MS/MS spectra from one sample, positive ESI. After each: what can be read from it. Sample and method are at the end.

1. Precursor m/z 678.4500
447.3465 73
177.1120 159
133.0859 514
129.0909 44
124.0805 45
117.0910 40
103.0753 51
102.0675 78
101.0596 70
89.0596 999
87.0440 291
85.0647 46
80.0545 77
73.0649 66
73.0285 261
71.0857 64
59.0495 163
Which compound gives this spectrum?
Low-mass fragments fit 89.0596 C4H9O2+, 87.0440 C4H7O2+, 73.0285 C3H5O2+, 71.0857 C5H11+, 59.0495 C3H7O+. Commonly read as 89.0596 (polyethylene glycol unit), though other structures fit. Observed at 5.2 min.

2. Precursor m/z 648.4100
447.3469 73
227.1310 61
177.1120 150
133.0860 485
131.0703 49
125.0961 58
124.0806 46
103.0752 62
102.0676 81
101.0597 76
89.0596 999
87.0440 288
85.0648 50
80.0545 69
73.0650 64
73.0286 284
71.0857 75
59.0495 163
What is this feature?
C29H62NO14+; most likely C29H58O14 as [M+NH4]+. No structure assigned. (p = 0.89). Observed at 5.2 min.
Peak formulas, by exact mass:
  177.1120 C8H17O4+
  133.0860 C6H13O3+
  131.0703 C6H11O3+
  103.0752 C5H11O2+
  101.0597 C5H9O2+
  89.0596 C4H9O2+
  87.0440 C4H7O2+
  85.0648 C5H9O+
  73.0650 C4H9O+
  73.0286 C3H5O2+
  71.0857 C5H11+
  59.0495 C3H7O+
Ranked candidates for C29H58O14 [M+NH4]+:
  COC(=O)CCOCCOCCOCCOCCOCCOCCOCCOCCOCCOCCOCCOC(C)C (24%)
  C=CCOCCOCCOCCOCCOCCOCCOCCOCCOCCOCCOCCOCCOCCO (20%)
  CC(C)(C)OC(=O)CCOCCOCCOCCOCCOCCOCCOCCOCCOCCOCCOCCO (7%)
  not listed (49%)

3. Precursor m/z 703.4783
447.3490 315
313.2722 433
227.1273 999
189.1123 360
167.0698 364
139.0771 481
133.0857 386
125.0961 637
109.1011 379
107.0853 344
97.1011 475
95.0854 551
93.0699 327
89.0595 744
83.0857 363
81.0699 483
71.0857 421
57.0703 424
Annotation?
Low-mass fragments fit 97.1011 C7H13+, 93.0699 C7H9+, 89.0595 C4H9O2+, 83.0857 C6H11+, 81.0699 C6H9+, 71.0857 C5H11+, 57.0703 C4H9+. Commonly read as 89.0595 (polyethylene glycol unit), though other structures fit. Observed at 5.7 min.

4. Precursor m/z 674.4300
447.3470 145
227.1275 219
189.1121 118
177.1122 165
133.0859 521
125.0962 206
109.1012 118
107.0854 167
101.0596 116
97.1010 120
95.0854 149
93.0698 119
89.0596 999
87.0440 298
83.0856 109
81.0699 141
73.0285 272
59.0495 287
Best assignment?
Ion formula probably C31H64NO14+. This spectrum alone may not be enough to confirm it. (p = 0.60). Observed at 5.3 min.
Peak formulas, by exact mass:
  447.3470 C28H47O4+
  227.1275 C12H19O4+
  189.1121 C9H17O4+
  177.1122 C8H17O4+
  133.0859 C6H13O3+
  109.1012 C8H13+
  107.0854 C8H11+
  101.0596 C5H9O2+
  97.1010 C7H13+
  95.0854 C7H11+
  93.0698 C7H9+
  89.0596 C4H9O2+
  87.0440 C4H7O2+
  83.0856 C6H11+
  81.0699 C6H9+
  73.0285 C3H5O2+
  59.0495 C3H7O+

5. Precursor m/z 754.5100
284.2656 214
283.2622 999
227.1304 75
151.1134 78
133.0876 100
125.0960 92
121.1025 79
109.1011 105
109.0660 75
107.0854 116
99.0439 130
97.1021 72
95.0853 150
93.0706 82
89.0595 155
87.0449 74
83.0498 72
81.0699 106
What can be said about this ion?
Low-mass fragments fit 121.1025 C9H13+, 109.1011 C8H13+, 109.0660 C7H9O+, 107.0854 C8H11+, 97.1021 C7H13+, 93.0706 C7H9+, 89.0595 C4H9O2+, 87.0449 C4H7O2+, 81.0699 C6H9+. Commonly read as 89.0595 (polyethylene glycol unit), though other structures fit. Observed at 5.6 min.

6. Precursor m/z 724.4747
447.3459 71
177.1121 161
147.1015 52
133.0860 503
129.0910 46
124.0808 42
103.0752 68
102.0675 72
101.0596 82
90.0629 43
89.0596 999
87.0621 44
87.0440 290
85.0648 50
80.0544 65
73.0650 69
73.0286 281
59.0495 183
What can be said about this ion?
Ion formula probably C32H70NO16+. (p = 0.51). Observed at 5.2 min.
Peak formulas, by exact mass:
  177.1121 C8H17O4+
  147.1015 C7H15O3+
  133.0860 C6H13O3+
  129.0910 C7H13O2+
  103.0752 C5H11O2+
  101.0596 C5H9O2+
  89.0596 C4H9O2+
  87.0440 C4H7O2+
  85.0648 C5H9O+
  73.0650 C4H9O+
  73.0286 C3H5O2+
  59.0495 C3H7O+
Ranked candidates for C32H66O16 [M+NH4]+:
  OCCOCCOCCOCCOCCOCCOCCOCCCCOCCOCCOCCOCCOCCOCCOCCO (in silico) (8%)
  CCOCCOCCOCCOCCOCCOCCOCCOCCOCCOCCOCCOCCOCCOCCOCCO (7%)
  not listed (85%)

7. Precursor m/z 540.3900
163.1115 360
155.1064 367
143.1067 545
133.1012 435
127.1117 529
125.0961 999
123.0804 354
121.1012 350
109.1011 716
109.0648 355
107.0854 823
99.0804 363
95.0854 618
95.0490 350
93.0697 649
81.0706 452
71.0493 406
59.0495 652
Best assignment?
Tentative formulas, best first: C30H54NO7+ 0.36. Low-mass fragments fit 133.1012 C10H13+, 121.1012 C9H13+, 109.1011 C8H13+, 81.0706 C6H9+, 59.0495 C3H7O+. Observed at 5.1 min.

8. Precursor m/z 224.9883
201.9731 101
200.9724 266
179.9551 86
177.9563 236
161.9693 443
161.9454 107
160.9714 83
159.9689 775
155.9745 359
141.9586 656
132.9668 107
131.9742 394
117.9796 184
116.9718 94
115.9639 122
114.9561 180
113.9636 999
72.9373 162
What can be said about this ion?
Likely inorganic or metal-containing ion. (p = 0.80). Observed at 7.8 min.

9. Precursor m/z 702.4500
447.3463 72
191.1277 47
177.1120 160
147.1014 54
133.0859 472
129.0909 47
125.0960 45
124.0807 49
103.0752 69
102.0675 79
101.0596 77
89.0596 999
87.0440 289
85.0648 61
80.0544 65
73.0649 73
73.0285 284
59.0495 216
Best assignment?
Low-mass fragments fit 89.0596 C4H9O2+, 87.0440 C4H7O2+, 73.0285 C3H5O2+, 59.0495 C3H7O+. Commonly read as 89.0596 (polyethylene glycol unit), though other structures fit. Observed at 5.2 min.

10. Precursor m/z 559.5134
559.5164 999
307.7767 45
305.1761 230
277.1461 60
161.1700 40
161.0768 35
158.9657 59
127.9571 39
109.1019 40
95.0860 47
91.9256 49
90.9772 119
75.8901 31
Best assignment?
Low-mass fragments fit 109.1019 C8H13+, 95.0860 C7H11+. Observed at 6.1 min.

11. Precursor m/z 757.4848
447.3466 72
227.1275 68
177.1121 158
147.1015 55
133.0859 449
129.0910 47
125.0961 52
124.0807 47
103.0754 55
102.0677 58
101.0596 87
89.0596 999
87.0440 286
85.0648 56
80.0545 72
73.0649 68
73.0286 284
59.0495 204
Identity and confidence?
Low-mass fragments fit 89.0596 C4H9O2+, 87.0440 C4H7O2+, 73.0286 C3H5O2+, 59.0495 C3H7O+. Commonly read as 89.0596 (polyethylene glycol unit), though other structures fit. Observed at 5.2 min.

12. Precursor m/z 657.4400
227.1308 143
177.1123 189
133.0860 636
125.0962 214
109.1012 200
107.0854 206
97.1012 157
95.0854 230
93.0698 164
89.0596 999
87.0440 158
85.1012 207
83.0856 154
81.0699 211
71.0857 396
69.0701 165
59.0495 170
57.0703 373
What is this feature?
Low-mass fragments fit 109.1012 C8H13+, 107.0854 C8H11+, 97.1012 C7H13+, 93.0698 C7H9+, 89.0596 C4H9O2+, 87.0440 C4H7O2+, 85.1012 C6H13+, 83.0856 C6H11+, 81.0699 C6H9+, 71.0857 C5H11+, 69.0701 C5H9+, 59.0495 C3H7O+, 57.0703 C4H9+. Commonly read as 89.0596 (polyethylene glycol unit), though other structures fit. Observed at 5.3 min.

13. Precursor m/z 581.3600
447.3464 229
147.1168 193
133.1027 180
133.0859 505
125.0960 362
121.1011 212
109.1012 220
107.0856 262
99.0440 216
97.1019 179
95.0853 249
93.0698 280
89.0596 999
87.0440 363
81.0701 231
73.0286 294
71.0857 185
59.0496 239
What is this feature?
C30H54NaO9+; most likely C30H54O9 as [M+Na]+. No structure assigned. Another ion of the same compound would help confirm this. (p = 0.70). Observed at 5.2 min.
Peak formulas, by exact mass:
  147.1168 C11H15+
  133.0859 C6H13O3+
  121.1011 C9H13+
  109.1012 C8H13+
  107.0856 C8H11+
  99.0440 C5H7O2+
  97.1019 C7H13+
  95.0853 C7H11+
  93.0698 C7H9+
  89.0596 C4H9O2+
  87.0440 C4H7O2+
  81.0701 C6H9+
  73.0286 C3H5O2+
  71.0857 C5H11+
  59.0496 C3H7O+

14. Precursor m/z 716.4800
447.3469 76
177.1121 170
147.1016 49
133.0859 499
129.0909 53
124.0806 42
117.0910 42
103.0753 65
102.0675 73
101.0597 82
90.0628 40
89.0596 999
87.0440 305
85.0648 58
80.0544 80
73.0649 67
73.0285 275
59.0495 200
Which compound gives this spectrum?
Low-mass fragments fit 89.0596 C4H9O2+, 87.0440 C4H7O2+, 73.0285 C3H5O2+, 59.0495 C3H7O+. Commonly read as 89.0596 (polyethylene glycol unit), though other structures fit. Observed at 5.2 min.

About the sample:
Source: Homo sapiens
MS platform: Q Exactive
Preparation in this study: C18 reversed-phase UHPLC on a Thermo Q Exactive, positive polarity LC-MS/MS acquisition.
Material: feces
Method: C18 RP-UHPLC, positive mode, Q Exactive
Data set: ONR HumanStudy
